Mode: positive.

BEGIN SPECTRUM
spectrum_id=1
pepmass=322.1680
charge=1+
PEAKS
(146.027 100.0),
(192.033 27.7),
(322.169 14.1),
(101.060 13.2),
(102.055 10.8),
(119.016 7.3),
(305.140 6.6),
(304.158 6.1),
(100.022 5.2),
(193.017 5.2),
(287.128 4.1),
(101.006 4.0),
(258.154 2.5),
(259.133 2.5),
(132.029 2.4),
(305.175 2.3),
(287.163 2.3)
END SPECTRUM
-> Best ion formula, uncertain: C14H28NO5S+. (p = 0.58). Observed at 6.5 min.
Peak assignments: 100.022 C4H6NS+ | 101.006 C4H5OS+ | 101.060 C5H9O2+ | 102.055 C4H8NO2+ | 119.016 C4H7O2S+ | 146.027 C5H8NO2S+ (C9H20O3 lost) | 192.033 C6H10NO4S+ (C8H18O lost) | 193.017 C6H9O5S+ (C8H19N lost) | 304.158 C14H26NO4S+ (H2O lost) | 322.169 C14H28NO5S+ precursor

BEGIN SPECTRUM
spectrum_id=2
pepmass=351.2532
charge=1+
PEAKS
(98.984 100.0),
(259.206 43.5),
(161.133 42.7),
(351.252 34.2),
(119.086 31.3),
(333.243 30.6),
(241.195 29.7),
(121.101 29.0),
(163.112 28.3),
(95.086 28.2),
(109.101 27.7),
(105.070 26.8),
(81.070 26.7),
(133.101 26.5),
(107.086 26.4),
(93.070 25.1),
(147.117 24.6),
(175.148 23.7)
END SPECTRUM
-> Composition C21H35O4+; not identified further. (p = 1.00). Observed at 10.0 min.
Peak assignments: 81.070 C6H9+ | 93.070 C7H9+ | 95.086 C7H11+ | 105.070 C8H9+ | 107.086 C8H11+ | 109.101 C8H13+ | 119.086 C9H11+ | 121.101 C9H13+ | 133.101 C10H13+ | 147.117 C11H15+ | 161.133 C12H17+ (C9H18O4 lost) | 163.112 C11H15O+ (C10H20O3 lost) | 175.148 C13H19+ (C8H16O4 lost) | 241.195 C18H25+ (C3H10O4 lost) | 259.206 C18H27O+ (C3H8O3 lost) | 333.243 C21H33O3+ (H2O lost) | 351.252 C21H35O4+ precursor

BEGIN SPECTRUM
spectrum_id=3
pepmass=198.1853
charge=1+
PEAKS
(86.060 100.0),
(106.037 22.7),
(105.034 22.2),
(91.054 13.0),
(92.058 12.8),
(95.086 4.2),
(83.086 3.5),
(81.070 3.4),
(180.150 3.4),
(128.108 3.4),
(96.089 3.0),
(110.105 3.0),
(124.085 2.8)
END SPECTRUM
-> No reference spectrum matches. Ranked ion formulas (unconfirmed): C12H24NO+, score 0.79. Top candidate: [M+H]+ of C12H23NO. Assuming C12H24NO+: peaks explained: 95.086 C7H11+, 91.054 C7H7+, 86.060 C4H8NO+. Observed at 9.8 min.

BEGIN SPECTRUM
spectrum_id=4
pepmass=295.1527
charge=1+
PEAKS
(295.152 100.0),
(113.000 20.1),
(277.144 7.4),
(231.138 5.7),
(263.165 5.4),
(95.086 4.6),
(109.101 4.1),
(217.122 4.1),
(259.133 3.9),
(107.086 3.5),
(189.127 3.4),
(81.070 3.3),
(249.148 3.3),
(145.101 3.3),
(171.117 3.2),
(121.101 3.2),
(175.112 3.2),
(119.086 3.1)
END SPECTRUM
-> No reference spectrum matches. Formula: undetermined. Losses from the precursor: CH2O2 to 249.148. Low-mass fragments fit 171.117 C13H15+, 145.101 C11H13+, 121.101 C9H13+, 119.086 C9H11+, 109.101 C8H13+, 107.086 C8H11+, 95.086 C7H11+, 81.070 C6H9+. Observed at 6.5 min.

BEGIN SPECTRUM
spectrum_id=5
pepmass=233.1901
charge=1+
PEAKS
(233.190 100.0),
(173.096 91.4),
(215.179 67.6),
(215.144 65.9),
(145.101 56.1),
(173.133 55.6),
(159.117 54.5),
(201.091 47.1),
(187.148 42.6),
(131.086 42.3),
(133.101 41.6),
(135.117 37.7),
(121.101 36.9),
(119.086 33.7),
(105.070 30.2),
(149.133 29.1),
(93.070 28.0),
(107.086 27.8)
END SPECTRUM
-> Composition C16H25O+; not identified further. This ion alone may not settle the call. (p = 0.95). Observed at 9.7 min.
Peak assignments: 93.070 C7H9+ (C9H16O lost) | 105.070 C8H9+ (C8H16O lost) | 107.086 C8H11+ (C8H14O lost) | 119.086 C9H11+ (C7H14O lost) | 121.101 C9H13+ (C7H12O lost) | 131.086 C10H11+ (C6H14O lost) | 133.101 C10H13+ (C6H12O lost) | 135.117 C10H15+ (C6H10O lost) | 145.101 C11H13+ (C5H12O lost) | 149.133 C11H17+ (C5H8O lost) | 159.117 C12H15+ (C4H10O lost) | 173.133 C13H17+ (C3H8O lost) | 187.148 C14H19+ (C2H6O lost) | 215.179 C16H23+ (H2O lost) | 233.190 C16H25O+ precursor

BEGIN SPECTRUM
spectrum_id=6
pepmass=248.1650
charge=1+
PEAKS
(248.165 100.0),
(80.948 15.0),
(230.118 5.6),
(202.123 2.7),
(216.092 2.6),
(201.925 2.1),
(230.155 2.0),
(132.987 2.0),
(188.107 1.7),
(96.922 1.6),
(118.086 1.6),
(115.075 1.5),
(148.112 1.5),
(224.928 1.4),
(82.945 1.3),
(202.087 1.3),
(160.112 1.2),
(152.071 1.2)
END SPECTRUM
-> Best ion formula, uncertain: C15H22NO2+. A better scan would help confirm this. Observed at 0.8 min.

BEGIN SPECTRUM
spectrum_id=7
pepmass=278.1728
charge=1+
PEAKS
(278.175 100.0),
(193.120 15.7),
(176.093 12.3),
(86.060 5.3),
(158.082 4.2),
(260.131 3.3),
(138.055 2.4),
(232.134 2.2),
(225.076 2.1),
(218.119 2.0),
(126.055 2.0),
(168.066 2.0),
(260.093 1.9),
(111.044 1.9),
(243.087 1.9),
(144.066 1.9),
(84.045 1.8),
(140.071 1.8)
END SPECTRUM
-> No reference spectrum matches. Formula: undetermined. Low-mass fragments fit 158.082 C7H12NO3+, 144.066 C6H10NO3+, 140.071 C7H10NO2+, 126.055 C6H8NO2+, 111.044 C6H7O2+, 86.060 C4H8NO+, 84.045 C4H6NO+. Observed at 0.9 min.

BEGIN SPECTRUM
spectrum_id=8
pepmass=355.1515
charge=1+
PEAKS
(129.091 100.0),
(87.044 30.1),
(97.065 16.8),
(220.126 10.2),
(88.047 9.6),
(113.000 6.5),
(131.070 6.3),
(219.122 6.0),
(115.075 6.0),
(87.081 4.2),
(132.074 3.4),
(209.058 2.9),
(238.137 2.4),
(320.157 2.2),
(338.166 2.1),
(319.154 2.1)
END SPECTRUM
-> Best ion formula, uncertain: C16H28KO6+. This ion alone may not settle the call. (p = 0.55). Observed at 5.6 min.
Peak assignments: 87.044 C4H7O2+ | 87.081 C5H11O+ | 97.065 C6H9O+ | 113.000 C3H6KO2+ | 115.075 C6H11O2+ | 129.091 C7H13O2+ | 131.070 C6H11O3+ | 219.122 C10H19O5+ (C6H9KO lost)

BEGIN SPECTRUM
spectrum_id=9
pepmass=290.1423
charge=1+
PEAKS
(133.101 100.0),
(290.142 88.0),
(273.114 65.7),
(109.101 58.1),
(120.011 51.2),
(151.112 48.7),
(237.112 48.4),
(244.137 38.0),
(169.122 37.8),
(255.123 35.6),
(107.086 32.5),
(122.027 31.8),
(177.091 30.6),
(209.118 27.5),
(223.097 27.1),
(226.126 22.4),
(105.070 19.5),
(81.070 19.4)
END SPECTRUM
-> Best ion formula, uncertain: C13H24NO4S+. (p = 0.58). Observed at 5.1 min.
Peak assignments: 81.070 C6H9+ | 105.070 C8H9+ (C5H15NO4S lost) | 107.086 C8H11+ (C5H13NO4S lost) | 109.101 C8H13+ (C5H11NO4S lost) | 120.011 C3H6NO2S+ (C10H18O2 lost) | 122.027 C3H8NO2S+ (C10H16O2 lost) | 133.101 C10H13+ (C3H11NO4S lost) | 151.112 C10H15O+ (C3H9NO3S lost) | 169.122 C10H17O2+ (C3H7NO2S lost) | 177.091 C11H13O2+ (C2H11NO2S lost) | 209.118 C12H17O3+ (CH7NOS lost) | 226.126 C12H20NOS+ (CH2O2 + H2O lost) | 244.137 C12H22NO2S+ (CH2O2 lost) | 290.142 C13H24NO4S+ precursor

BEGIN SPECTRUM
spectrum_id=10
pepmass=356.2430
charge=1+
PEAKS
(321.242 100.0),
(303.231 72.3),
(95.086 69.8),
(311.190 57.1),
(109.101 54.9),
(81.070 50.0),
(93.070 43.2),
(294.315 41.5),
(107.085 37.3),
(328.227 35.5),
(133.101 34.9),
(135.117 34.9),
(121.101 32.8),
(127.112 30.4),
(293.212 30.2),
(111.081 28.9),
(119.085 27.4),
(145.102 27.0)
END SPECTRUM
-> Ion C19H34NO5+, likely [M+NH4]+ of C19H30O5; structure open. (p = 0.83). Observed at 10.1 min.
Peak assignments: 81.070 C6H9+ | 93.070 C7H9+ | 95.086 C7H11+ | 107.085 C8H11+ | 109.101 C8H13+ | 111.081 C7H11O+ | 119.085 C9H11+ | 121.101 C9H13+ | 127.112 C8H15O+ | 133.101 C10H13+ | 135.117 C10H15+ | 145.102 C11H13+ | 293.212 C18H29O3+ (CH5NO2 lost)

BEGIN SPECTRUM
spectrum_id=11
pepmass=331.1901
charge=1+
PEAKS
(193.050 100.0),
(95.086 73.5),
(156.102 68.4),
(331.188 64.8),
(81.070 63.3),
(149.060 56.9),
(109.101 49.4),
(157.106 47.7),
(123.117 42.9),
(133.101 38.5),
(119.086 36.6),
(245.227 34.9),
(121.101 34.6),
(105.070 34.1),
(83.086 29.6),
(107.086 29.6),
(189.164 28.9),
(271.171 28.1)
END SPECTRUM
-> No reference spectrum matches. Formula: undetermined. Low-mass fragments fit 156.102 C8H14NO2+, 133.101 C10H13+, 123.117 C9H15+, 121.101 C9H13+, 119.086 C9H11+, 109.101 C8H13+, 107.086 C8H11+, 105.070 C8H9+, 95.086 C7H11+, 83.086 C6H11+, 81.070 C6H9+. Observed at 10.6 min.

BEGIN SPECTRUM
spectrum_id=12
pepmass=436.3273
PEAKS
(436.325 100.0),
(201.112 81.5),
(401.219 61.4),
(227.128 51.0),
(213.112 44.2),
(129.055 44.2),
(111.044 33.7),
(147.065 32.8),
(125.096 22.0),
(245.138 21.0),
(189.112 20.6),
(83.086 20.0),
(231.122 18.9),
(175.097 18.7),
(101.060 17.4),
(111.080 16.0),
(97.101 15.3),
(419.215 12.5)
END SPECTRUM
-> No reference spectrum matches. Formula: undetermined. Low-mass fragments fit 147.065 C6H11O4+, 129.055 C6H9O3+, 125.096 C8H13O+, 111.080 C7H11O+, 111.044 C6H7O2+, 101.060 C5H9O2+, 97.101 C7H13+, 83.086 C6H11+. Observed at 7.5 min.

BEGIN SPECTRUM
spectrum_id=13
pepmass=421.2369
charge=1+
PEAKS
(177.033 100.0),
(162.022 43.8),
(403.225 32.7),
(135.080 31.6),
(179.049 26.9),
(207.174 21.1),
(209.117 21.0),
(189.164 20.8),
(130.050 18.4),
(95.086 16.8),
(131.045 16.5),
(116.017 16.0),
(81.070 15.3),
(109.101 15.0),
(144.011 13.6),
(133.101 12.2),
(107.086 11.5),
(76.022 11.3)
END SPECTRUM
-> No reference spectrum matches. Formula: undetermined. Low-mass fragments fit 135.080 C9H11O+, 133.101 C10H13+, 130.050 C5H8NO3+, 109.101 C8H13+, 107.086 C8H11+, 95.086 C7H11+, 81.070 C6H9+. Observed at 7.0 min.

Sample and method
Source given for the study: environmental samples
Instrument: Q Exactive
Study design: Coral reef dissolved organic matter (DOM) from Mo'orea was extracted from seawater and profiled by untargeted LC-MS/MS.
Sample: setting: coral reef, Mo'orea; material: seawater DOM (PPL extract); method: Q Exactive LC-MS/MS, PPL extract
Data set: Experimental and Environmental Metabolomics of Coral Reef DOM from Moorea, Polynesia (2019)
